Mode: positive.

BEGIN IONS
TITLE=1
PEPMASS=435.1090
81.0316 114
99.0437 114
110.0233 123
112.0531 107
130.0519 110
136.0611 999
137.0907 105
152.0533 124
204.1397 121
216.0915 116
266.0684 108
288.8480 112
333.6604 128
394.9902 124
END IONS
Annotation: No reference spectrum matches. Formula: undetermined. Fragments with one fitting formula: 110.0233 C5H4NO2+. RT = 2.7 min

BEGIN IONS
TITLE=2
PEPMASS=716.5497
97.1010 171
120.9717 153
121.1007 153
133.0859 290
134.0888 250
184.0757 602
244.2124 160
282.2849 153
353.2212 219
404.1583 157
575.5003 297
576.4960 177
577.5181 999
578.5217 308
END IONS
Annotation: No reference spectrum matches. Formula: undetermined. Fragments with one fitting formula: 121.1007 C9H13+, 97.1010 C7H13+. RT = 8.2 min

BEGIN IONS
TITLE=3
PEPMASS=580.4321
87.0463 110
104.1053 183 C5H14NO+
117.0913 106 C6H13O2+
184.0732 999
252.2655 256 C17H34N+
264.2670 232 C18H34N+
327.2264 124 C15H36O5P+
368.3486 181 C23H46NO2+
397.3666 179 C25H49O3+
475.3395 111
477.4047 108 C27H58O4P+
550.1600 111
578.5919 113
580.4347 214 C30H63NO7P+ (precursor)
END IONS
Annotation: Tentatively the lipid PC O-22:0 (C30H62NO7P, [M+H]+). RT = 9.1 min

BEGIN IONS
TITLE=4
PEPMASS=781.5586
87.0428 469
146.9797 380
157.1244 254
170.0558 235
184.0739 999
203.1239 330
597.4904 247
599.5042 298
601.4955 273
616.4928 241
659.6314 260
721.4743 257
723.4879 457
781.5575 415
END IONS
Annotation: Ion formula probably C42H80NNaO8P+. The selected precursor is its M+1 isotope peak. RT = 10.8 min

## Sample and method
Study organism: Homo sapiens
Instrument: maXis
Preparation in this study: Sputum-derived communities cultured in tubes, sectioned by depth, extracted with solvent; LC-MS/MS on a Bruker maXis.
Sample metadata: material: sputum culture section; treatment: untreated
Project: 3D WinCF Tubes
